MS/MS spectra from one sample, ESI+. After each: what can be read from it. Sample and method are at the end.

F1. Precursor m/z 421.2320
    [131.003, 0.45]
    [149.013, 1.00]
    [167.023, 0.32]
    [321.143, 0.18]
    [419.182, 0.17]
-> Likely Tri(butoxyethyl)phosphate, CCCCOCCOP(=O)(OCCOCCCC)OCCOCCCC (C18H39O7P, [M+Na]+). Likely class: Organic phosphoric acids and derivatives. This scan alone may not settle the call. It comes off at 7.4 min.
Ranked candidates for C18H39O7P [M+Na]+: Tri(butoxyethyl)phosphate, CCCCOCCOP(=O)(OCCOCCCC)OCCOCCCC 0.85 | none of these 0.15
Assigned peaks: m/z 321.143 C12H27NaO6P+

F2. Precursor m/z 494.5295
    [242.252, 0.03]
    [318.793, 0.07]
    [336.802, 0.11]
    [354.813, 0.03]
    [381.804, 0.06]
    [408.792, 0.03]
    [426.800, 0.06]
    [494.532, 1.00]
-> Reads as inorganic or metal-containing ion. It comes off at 10.7 min.

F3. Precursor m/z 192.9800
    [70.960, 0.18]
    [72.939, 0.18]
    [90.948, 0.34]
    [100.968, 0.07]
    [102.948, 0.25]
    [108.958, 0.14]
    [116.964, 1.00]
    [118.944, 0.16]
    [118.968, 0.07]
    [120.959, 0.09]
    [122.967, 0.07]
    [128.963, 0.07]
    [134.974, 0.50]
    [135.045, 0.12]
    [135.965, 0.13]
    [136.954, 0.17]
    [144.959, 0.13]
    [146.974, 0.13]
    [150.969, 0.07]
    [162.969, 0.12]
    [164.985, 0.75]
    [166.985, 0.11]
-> Reads as inorganic or metal-containing ion. It comes off at 13.3 min.

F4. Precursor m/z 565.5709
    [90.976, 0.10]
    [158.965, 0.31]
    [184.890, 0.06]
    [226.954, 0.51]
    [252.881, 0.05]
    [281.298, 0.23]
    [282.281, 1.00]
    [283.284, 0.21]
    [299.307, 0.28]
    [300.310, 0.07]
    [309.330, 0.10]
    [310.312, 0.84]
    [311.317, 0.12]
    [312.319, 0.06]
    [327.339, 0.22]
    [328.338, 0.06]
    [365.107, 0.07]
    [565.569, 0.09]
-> [M+H]+ of C36H72N2O2; a weak lead is N-[2-(hexadecanoylamino)ethyl]octadecanamide, CCCCCCCCCCCCCCCCCC(=O)NCCNC(=O)CCCCCCCCCCCCCCC or something close to it. This scan alone may not settle the call. It comes off at 13.1 min.
Ranked candidates for C36H72N2O2 [M+H]+: N-[2-(hexadecanoylamino)ethyl]octadecanamide, CCCCCCCCCCCCCCCCCC(=O)NCCNC(=O)CCCCCCCCCCCCCCC 0.69 | none of these 0.31
Assigned peaks: m/z 281.298 C18H37N2+ | m/z 282.281 C18H36NO+ | m/z 299.307 C18H39N2O+ | m/z 309.330 C20H41N2+ | m/z 310.312 C20H40NO+ | m/z 327.339 C20H43N2O+ | m/z 565.569 C36H73N2O2+ precursor

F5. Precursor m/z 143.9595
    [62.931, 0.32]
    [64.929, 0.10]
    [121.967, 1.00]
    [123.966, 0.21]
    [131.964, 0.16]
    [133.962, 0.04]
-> Reads as inorganic or metal-containing ion. It comes off at 12.3 min.

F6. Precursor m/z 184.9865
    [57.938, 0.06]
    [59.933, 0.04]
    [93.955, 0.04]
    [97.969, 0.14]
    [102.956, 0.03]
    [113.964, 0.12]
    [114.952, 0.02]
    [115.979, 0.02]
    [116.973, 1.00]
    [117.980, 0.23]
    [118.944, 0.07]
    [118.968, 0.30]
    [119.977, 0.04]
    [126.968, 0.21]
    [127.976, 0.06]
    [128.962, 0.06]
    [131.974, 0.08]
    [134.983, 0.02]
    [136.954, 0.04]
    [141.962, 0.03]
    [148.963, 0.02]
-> Reads as inorganic or metal-containing ion. It comes off at 13.2 min.

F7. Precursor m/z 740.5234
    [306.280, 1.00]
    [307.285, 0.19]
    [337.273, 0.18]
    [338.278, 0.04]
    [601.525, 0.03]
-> [M+H]+ of C41H74NO8P; probably LNAPE 18:2/N-18:2, CCCCCC=CCC=CCCCCCCCC(=O)NCCOP(=O)(O)OCC(O)COC(=O)CCCCCCCC=CCC=CCCCCC or a near isomer. Likely class: Glycerophospholipids. It comes off at 9.8 min.
Ranked candidates for C41H74NO8P [M+H]+: LNAPE 18:2/N-18:2, CCCCCC=CCC=CCCCCCCCC(=O)NCCOP(=O)(O)OCC(O)COC(=O)CCCCCCCC=CCC=CCCCCC 0.74 | none of these 0.26
Assigned peaks: m/z 306.280 C20H36NO+ | m/z 337.273 C21H37O3+

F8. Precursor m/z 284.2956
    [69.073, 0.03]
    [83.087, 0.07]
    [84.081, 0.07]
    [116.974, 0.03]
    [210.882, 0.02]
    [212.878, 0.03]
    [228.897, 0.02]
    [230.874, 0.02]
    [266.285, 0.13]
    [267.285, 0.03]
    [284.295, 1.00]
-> C18H38NO+; most likely C18H37NO as [M+H]+. No structure assigned. It comes off at 9.8 min.

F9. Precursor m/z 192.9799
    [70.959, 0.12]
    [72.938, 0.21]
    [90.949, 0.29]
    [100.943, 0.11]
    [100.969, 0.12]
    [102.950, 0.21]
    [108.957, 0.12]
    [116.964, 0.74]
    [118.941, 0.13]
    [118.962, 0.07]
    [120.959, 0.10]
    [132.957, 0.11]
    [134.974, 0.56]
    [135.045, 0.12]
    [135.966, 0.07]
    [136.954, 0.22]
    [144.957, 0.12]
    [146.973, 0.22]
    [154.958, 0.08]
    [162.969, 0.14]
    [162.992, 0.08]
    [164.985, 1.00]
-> Reads as inorganic or metal-containing ion. It comes off at 13.3 min.

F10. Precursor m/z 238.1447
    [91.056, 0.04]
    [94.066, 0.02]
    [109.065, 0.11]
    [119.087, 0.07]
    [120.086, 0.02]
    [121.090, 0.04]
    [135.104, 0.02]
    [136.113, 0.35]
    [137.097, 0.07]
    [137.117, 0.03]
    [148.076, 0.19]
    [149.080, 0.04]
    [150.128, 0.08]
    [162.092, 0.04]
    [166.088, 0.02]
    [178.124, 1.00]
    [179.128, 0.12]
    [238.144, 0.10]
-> C13H20NO3+; most likely C13H19NO3 as [M+H]+. No structure assigned. It comes off at 5.4 min.
Assigned peaks: m/z 109.065 C7H9O+ | m/z 136.113 C9H14N+ | m/z 137.097 C9H13O+ | m/z 148.076 C9H10NO+ (C4H10O2 lost) | m/z 150.128 C10H16N+ (C3H4O3 lost) | m/z 162.092 C10H12NO+ (C3H8O2 lost) | m/z 178.124 C11H16NO+ (C2H4O2 lost) | m/z 238.144 C13H20NO3+ precursor

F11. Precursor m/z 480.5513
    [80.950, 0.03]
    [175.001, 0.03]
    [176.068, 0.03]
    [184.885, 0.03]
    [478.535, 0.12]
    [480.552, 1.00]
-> Ion formula probably C33H70N+. It comes off at 12.0 min.

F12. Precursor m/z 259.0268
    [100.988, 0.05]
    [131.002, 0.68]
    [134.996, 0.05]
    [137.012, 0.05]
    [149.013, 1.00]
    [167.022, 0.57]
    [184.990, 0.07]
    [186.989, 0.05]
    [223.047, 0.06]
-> Reads as metal adduct ion. It comes off at 6.6 min.

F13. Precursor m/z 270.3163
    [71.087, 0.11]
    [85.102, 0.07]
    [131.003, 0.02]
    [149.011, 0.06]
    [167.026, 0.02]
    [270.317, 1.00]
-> Ion formula C18H40N+; adduct and structure open. It comes off at 7.9 min.

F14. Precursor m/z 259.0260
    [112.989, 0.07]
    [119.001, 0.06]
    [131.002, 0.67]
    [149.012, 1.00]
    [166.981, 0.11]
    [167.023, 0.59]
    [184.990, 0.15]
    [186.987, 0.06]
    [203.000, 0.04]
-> Reads as metal adduct ion. It comes off at 6.0 min.

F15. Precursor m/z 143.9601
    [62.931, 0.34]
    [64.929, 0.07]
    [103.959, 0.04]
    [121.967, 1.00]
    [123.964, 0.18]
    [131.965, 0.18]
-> Reads as inorganic or metal-containing ion. It comes off at 12.5 min.

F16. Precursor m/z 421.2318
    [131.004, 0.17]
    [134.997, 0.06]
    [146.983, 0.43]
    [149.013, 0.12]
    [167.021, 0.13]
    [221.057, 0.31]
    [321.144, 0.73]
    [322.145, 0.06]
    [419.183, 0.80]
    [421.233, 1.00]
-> Tri(butoxyethyl)phosphate, CCCCOCCOP(=O)(OCCOCCCC)OCCOCCCC; C18H39O7P, [M+Na]+. No standard was run. Likely class: Organic phosphoric acids and derivatives. It comes off at 7.3 min.
Ranked candidates for C18H39O7P [M+Na]+: Tri(butoxyethyl)phosphate, CCCCOCCOP(=O)(OCCOCCCC)OCCOCCCC 0.91 | none of these 0.09
Assigned peaks: m/z 321.144 C12H27NaO6P+ | m/z 421.233 C18H39NaO7P+ precursor

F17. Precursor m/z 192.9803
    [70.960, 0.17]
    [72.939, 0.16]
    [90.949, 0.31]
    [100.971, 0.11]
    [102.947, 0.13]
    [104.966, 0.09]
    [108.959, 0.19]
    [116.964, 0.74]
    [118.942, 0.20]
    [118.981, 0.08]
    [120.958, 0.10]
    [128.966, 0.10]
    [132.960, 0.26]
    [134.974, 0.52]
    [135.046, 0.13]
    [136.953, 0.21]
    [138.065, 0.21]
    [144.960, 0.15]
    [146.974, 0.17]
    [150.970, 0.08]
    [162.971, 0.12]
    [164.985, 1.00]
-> Reads as inorganic or metal-containing ion. It comes off at 13.5 min.

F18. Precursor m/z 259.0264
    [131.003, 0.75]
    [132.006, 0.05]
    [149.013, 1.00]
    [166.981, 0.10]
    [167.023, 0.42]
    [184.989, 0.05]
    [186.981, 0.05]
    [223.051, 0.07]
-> Reads as metal adduct ion. It comes off at 5.5 min.

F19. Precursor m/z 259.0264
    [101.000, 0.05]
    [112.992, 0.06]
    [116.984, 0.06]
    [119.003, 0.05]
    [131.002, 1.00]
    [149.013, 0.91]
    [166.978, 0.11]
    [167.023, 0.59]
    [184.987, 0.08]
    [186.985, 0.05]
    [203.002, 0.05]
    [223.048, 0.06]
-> Reads as metal adduct ion. It comes off at 7.1 min.

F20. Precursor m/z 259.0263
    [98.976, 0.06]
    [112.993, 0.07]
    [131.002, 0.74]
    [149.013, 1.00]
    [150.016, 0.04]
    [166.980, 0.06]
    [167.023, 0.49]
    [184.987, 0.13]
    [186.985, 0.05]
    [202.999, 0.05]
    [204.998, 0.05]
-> Reads as metal adduct ion. It comes off at 7.7 min.

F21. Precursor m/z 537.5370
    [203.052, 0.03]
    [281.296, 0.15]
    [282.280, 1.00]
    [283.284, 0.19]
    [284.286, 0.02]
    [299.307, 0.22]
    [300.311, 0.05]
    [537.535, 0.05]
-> [M+H]+ of C34H68N2O2; a weak lead is N-[2-(hexadecanoylamino)ethyl]hexadecanamide, CCCCCCCCCCCCCCCC(=O)NCCNC(=O)CCCCCCCCCCCCCCC or something close to it. Likely class: Fatty Acyls. It comes off at 12.0 min.
Ranked candidates for C34H68N2O2 [M+H]+: N-[2-(hexadecanoylamino)ethyl]hexadecanamide, CCCCCCCCCCCCCCCC(=O)NCCNC(=O)CCCCCCCCCCCCCCC 0.68 | none of these 0.32
Assigned peaks: m/z 281.296 C18H37N2+ | m/z 282.280 C18H36NO+ | m/z 299.307 C18H39N2O+ | m/z 537.535 C34H69N2O2+ precursor

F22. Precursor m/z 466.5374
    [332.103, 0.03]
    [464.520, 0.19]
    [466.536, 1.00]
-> Ion formula probably C32H68N+. This scan alone may not settle the call. It comes off at 10.2 min.

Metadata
MS platform: maXis
Method: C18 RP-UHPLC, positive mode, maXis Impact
Run type: blank
Study: GFOP - Food - Plate3 fermentedLQ
